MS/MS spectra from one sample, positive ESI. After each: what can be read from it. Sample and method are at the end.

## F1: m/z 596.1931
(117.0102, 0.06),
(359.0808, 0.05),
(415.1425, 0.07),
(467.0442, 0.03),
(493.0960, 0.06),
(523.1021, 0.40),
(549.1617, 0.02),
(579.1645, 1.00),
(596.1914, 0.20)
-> Ranked ion formulas (unconfirmed): C28H37BrF2N3O4+ (100% of fragment height). Elutes at 1.4 min.

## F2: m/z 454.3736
(89.0604, 0.11) = C4H9O2+,
(133.0853, 0.14) = C6H13O3+,
(141.0900, 0.04),
(149.0214, 0.06),
(177.1126, 0.03) = C8H17O4+,
(195.1212, 0.03),
(283.1743, 0.43) = C12H27O7+,
(313.2756, 0.11),
(437.3467, 0.44) = C23H49O7+,
(454.3723, 1.00) = precursor
-> [M+NH4]+ of C23H48O7; a weak lead is CCCCCCCCCCCOCCOCCOCCOCCOCCOCCO or something close to it. Likely class: Organooxygen compounds. Estimated probability 0.50. Elutes at 1.5 min.
Ranked candidates for C23H48O7 [M+NH4]+: CCCCCCCCCCCOCCOCCOCCOCCOCCOCCO: 0.39; CCCCCCCCCC(C)OCCOCCOCCOCCOCCOCCO (in silico): 0.03; none of these: 0.58

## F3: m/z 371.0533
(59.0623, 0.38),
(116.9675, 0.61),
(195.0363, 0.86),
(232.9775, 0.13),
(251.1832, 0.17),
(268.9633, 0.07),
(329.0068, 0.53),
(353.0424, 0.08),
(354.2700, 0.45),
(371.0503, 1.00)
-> Reads as metal adduct ion. This scan alone may not settle the call. Estimated probability 0.75. Elutes at 1.5 min.

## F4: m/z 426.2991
(83.0863, 0.06) = C6H11+,
(100.1127, 0.76) = C6H14N+,
(103.0392, 0.07) = C4H7O3+,
(119.0862, 0.27) = C9H11+,
(207.1042, 0.07),
(327.1960, 0.12) = C21H27O3+,
(327.2194, 0.04),
(336.8667, 0.02),
(409.3318, 0.02),
(426.3012, 1.00) = precursor
-> Tentative composition C27H40NO3+. Estimated probability 0.85. Elutes at 1.5 min.

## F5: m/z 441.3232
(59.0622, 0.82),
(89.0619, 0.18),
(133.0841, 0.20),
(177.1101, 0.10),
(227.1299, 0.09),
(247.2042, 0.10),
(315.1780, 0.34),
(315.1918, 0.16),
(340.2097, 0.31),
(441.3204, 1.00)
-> Ion formula C25H45O6+; adduct and structure open. This scan alone may not settle the call. Elutes at 1.5 min.

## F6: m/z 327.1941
(103.0390, 0.07) = C4H7O3+,
(117.0694, 0.03),
(119.0854, 1.00) = C9H11+,
(153.0697, 0.03),
(207.1025, 0.08) = C12H15O3+,
(215.0249, 0.04),
(235.1473, 0.04) = C18H19+,
(253.1636, 0.03),
(267.1617, 0.16),
(327.1975, 0.06) = precursor
-> Tentative composition C21H27O3+. Estimated probability 0.68. Elutes at 1.6 min.

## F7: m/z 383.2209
(69.0701, 0.08) = C5H9+,
(79.0559, 0.30),
(97.0651, 0.19) = C6H9O+,
(115.0752, 0.15) = C6H11O2+,
(119.0848, 1.00) = C9H11+,
(135.0809, 0.30) = C9H11O+,
(154.9581, 0.08),
(249.1481, 0.68) = C15H21O3+,
(323.1887, 0.08),
(383.2253, 0.68) = precursor
-> Tentative composition C24H31O4+. Estimated probability 0.54. Elutes at 1.6 min.

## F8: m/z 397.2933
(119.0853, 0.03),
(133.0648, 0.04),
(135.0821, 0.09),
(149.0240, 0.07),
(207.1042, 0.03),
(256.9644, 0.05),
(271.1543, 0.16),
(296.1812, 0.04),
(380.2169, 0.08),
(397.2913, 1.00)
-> Low-mass fragments fit 135.0821 C9H11O+. Elutes at 1.6 min.

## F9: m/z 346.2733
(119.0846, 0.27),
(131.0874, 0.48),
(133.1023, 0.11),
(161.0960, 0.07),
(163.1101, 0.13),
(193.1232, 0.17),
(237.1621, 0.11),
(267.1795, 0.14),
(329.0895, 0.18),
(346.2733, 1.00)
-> Tentative composition C22H36NO2+. Elutes at 1.7 min.

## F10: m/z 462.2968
(81.0717, 0.01),
(121.1008, 0.01),
(155.0111, 0.01),
(175.1512, 0.01),
(247.2390, 0.01),
(290.2834, 0.17) = C20H36N+,
(308.2937, 0.17) = C20H38NO+,
(388.2558, 0.03),
(444.2867, 0.14) = C23H43NO5P+,
(462.2964, 1.00) = precursor
-> A weak lead: LPE O-18:3, C23H44NO6P, [M+H]+. Another ion of the same compound would help confirm this. Estimated probability 0.58. Elutes at 1.7 min.

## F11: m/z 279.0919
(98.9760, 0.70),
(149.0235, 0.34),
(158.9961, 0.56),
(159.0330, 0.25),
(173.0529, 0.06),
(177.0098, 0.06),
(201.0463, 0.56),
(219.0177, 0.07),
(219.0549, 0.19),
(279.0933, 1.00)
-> Ion formula C18H16OP+; adduct and structure open. Some main peaks are unassigned, so the spectrum may be mixed. Elutes at 1.7 min.

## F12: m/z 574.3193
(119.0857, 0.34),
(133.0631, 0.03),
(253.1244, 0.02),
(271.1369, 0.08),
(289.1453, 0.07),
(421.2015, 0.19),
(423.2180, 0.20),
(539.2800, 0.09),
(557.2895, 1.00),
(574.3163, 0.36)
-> Low-mass fragments fit 119.0857 C9H11+. Elutes at 1.8 min.

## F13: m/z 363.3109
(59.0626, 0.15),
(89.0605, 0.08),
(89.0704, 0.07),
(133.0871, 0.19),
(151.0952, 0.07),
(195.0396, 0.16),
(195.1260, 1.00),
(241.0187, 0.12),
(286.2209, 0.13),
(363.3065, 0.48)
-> Tentative composition C20H43O5+. Elutes at 1.9 min.

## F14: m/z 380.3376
(89.0604, 0.21),
(133.0858, 0.20),
(151.0957, 0.04),
(177.1113, 0.06),
(195.1224, 1.00) = C8H19O5+,
(363.3096, 0.64) = C20H43O5+,
(380.3359, 0.31) = precursor
-> [M+NH4]+ of C20H42O5; probably 3,6,9,12-Tetraoxatetracosan-1-ol, CCCCCCCCCCCCOCCOCCOCCOCCO or a near isomer. Likely class: Organooxygen compounds. Estimated probability 0.79. Elutes at 1.9 min.
Ranked candidates for C20H42O5 [M+NH4]+: 3,6,9,12-Tetraoxatetracosan-1-ol, CCCCCCCCCCCCOCCOCCOCCOCCO: 0.79; 2-[2-[2-[2-(3-methylundecoxy)ethoxy]ethoxy]ethoxy]ethanol, CCCCCCCCC(C)CCOCCOCCOCCOCCO: 0.04; none of these: 0.17

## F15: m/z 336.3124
(59.0626, 0.03),
(89.0603, 0.25),
(133.0875, 0.08),
(151.0964, 1.00) = C6H15O4+,
(195.0347, 0.03),
(237.0846, 0.03),
(319.2863, 0.40) = C18H39O4+,
(336.3173, 0.28)
-> [M+NH4]+ of C18H38O4; a weak lead is Triethylene Glycol Monododecyl Ether, CCCCCCCCCCCCOCCOCCOCCO or something close to it. This scan alone may not settle the call. Estimated probability 0.56. Elutes at 1.9 min.
Ranked candidates for C18H38O4 [M+NH4]+: Triethylene Glycol Monododecyl Ether, CCCCCCCCCCCCOCCOCCOCCO: 0.56; 2-[2-[2-(10-methylundecoxy)ethoxy]ethoxy]ethanol, CC(C)CCCCCCCCCOCCOCCOCCO: 0.04; 2-[2-[2-(3-methylundecoxy)ethoxy]ethoxy]ethanol, CCCCCCCCC(C)CCOCCOCCOCCO: 0.03; 2-[2-[2-(9-methylundecoxy)ethoxy]ethoxy]ethanol, CCC(C)CCCCCCCCOCCOCCOCCO: 0.03; none of these: 0.34

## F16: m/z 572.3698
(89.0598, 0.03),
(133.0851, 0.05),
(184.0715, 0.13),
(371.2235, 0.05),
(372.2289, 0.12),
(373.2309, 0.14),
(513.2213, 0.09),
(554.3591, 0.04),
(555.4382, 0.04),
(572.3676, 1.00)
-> Mass differences fit H2O to 554.3591. Low-mass fragments fit 89.0598 C4H9O2+. Elutes at 1.9 min.

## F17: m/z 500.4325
(100.1127, 1.00) = C6H14N+,
(123.1130, 0.03),
(133.0858, 0.07),
(374.9715, 0.55),
(483.3415, 0.14)
-> Tentative composition C29H58NO5+. This scan alone may not settle the call. Estimated probability 0.74. Elutes at 2.0 min.

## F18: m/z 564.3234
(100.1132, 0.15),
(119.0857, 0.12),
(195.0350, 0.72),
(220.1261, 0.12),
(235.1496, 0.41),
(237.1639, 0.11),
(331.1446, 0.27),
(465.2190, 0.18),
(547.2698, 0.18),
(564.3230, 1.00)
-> Low-mass fragments fit 119.0857 C9H11+, 100.1132 C6H14N+. Elutes at 2.0 min.

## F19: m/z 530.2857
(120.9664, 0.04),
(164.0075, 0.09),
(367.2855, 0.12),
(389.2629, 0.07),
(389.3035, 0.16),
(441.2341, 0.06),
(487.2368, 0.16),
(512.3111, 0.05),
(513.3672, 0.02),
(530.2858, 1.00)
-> Tentative composition C24H46NNaO8P+. This scan alone may not settle the call. Elutes at 2.0 min.

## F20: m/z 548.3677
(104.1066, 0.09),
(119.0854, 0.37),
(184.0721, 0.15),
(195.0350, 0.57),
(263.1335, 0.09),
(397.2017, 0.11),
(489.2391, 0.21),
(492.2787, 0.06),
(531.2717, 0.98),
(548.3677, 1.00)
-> Ion formula C28H55NO7P+; adduct and structure open. Elutes at 2.0 min.

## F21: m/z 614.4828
(89.0608, 0.05) = C4H9O2+,
(133.0860, 0.11) = C6H13O3+,
(177.1127, 0.07) = C8H17O4+,
(221.1382, 0.02) = C10H21O5+,
(309.1898, 0.01),
(327.2018, 0.02) = C14H31O8+,
(371.2275, 0.02) = C16H35O9+,
(415.2550, 0.42) = C18H39O10+,
(597.4592, 0.06) = C31H65O10+,
(614.4824, 1.00) = precursor
-> Ion C31H68NO10+, likely [M+NH4]+ of C31H64O10; structure open. Estimated probability 0.85. Elutes at 2.0 min.
Ranked candidates for C31H64O10 [M+NH4]+: CCCCCCCCCCCCCOCCOCCOCCOCCOCCOCCOCCOCCOCCO: 0.05; CCCCCCCC(CCCCC)OCCOCCOCCOCCOCCOCCOCCOCCOCCO: 0.05; CCCCCCCCCCCC(C)OCCOCCOCCOCCOCCOCCOCCOCCOCCO (in silico): 0.03; none of these: 0.87

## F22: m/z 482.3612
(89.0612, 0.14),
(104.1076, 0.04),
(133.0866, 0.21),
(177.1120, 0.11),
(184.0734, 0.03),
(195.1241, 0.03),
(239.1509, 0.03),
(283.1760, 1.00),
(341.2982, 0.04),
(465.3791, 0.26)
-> Tentative composition C24H53NO6P+. Elutes at 2.0 min.

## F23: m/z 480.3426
(207.0312, 0.07),
(223.0636, 0.15),
(281.0520, 0.21),
(297.0837, 0.07),
(308.2962, 0.12) = C20H38NO+,
(339.2892, 1.00) = C21H39O3+,
(355.0705, 0.07),
(419.2652, 0.05),
(462.2960, 0.32),
(463.1288, 0.06)
-> A weak lead: LPE O-19:1, C24H50NO6P, [M+H]+. Estimated probability 0.60. Elutes at 2.1 min.

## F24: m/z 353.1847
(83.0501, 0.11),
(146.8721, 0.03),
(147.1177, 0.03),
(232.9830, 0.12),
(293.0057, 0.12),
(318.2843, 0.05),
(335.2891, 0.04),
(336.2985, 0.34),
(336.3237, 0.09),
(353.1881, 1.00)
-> Low-mass fragments fit 147.1177 C11H15+, 83.0501 C5H7O+. Elutes at 2.1 min.

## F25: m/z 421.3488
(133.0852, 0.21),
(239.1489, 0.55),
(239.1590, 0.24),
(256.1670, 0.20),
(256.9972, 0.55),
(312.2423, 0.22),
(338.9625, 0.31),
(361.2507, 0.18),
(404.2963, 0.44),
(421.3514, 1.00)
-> Tentative composition C23H49O6+. This scan alone may not settle the call. Elutes at 2.1 min.

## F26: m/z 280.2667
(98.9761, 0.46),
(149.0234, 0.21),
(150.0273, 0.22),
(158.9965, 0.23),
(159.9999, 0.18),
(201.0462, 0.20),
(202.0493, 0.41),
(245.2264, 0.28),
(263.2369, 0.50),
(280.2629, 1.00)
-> No annotation. Elutes at 2.2 min.

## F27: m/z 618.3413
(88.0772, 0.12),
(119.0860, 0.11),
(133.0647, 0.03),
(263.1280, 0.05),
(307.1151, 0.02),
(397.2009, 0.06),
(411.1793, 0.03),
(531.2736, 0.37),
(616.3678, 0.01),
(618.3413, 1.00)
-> Ranked ion formulas (unconfirmed): C37H48NO7+ (91% of fragment height); C30H53NO10P+ (96% of fragment height). Low-mass fragments fit 119.0860 C9H11+, 88.0772 C4H10NO+. Elutes at 2.2 min.

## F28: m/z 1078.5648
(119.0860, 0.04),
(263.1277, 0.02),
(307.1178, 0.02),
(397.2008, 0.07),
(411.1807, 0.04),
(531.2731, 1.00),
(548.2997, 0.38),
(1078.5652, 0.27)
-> Tentative composition C66H80NO12+. Another ion of the same compound would help confirm this. Some main peaks are unassigned, so the spectrum may be mixed. Elutes at 2.2 min.

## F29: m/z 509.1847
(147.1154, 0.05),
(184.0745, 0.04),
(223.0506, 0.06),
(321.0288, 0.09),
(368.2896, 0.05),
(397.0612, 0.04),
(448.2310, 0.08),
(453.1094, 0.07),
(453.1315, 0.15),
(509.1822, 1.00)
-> Not annotated. Elutes at 2.2 min.

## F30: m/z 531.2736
(119.0857, 0.63) = C9H11+,
(133.0648, 0.12) = C9H9O+,
(235.1478, 0.03) = C18H19+,
(243.1044, 0.02),
(263.1270, 0.04) = C15H19O4+,
(279.1243, 0.01),
(307.1163, 0.05) = C16H19O6+,
(397.1985, 0.09) = C31H25+,
(411.1807, 0.07) = C24H27O6+,
(531.2725, 1.00) = precursor
-> Tentative composition C33H39O6+. Another ion of the same compound would help confirm this. Estimated probability 0.87. Elutes at 2.2 min.

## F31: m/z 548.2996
(119.0860, 0.78) = C9H11+,
(133.0651, 0.21) = C9H9O+,
(135.0806, 0.04),
(235.1477, 0.06) = C18H19+,
(263.1283, 0.32) = C15H19O4+,
(307.1181, 0.10) = C16H19O6+,
(397.2008, 0.28) = C24H29O5+,
(411.1804, 0.17) = C24H27O6+,
(531.2716, 1.00) = C33H39O6+,
(548.3000, 0.23) = precursor
-> Ion C33H42NO6+, likely [M+NH4]+ of C33H38O6; structure open. Estimated probability 0.90. Elutes at 2.3 min.

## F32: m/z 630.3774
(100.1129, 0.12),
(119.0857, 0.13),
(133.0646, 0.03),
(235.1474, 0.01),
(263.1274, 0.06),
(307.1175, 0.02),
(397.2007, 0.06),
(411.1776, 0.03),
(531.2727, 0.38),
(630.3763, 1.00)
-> Ranked ion formulas (unconfirmed): C32H57NO9P+ (94% of fragment height). Low-mass fragments fit 119.0857 C9H11+, 100.1129 C6H14N+. Elutes at 2.3 min.

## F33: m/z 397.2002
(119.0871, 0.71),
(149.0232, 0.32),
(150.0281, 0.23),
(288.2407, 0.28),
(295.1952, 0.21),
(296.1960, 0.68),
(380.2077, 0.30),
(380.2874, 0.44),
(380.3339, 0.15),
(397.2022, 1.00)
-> Tentative composition C22H30NaO5+. This scan alone may not settle the call. Elutes at 2.3 min.

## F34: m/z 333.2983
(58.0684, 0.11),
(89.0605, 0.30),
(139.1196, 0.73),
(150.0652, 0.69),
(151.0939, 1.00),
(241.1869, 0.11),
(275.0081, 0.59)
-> Tentative composition C19H41O4+. Elutes at 2.3 min.

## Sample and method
Organism or sample type: Mus musculus
Study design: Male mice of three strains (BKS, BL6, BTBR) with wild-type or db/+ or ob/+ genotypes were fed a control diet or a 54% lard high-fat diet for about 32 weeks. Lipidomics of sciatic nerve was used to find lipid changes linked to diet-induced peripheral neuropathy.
Treatment: control diet
Method: QTOF positive mode
Material: sciatic nerve
Strain: BL6 (C57BL/6J)
Time: 36 weeks of age
Genotype: db/+ heterozygote
Dataset: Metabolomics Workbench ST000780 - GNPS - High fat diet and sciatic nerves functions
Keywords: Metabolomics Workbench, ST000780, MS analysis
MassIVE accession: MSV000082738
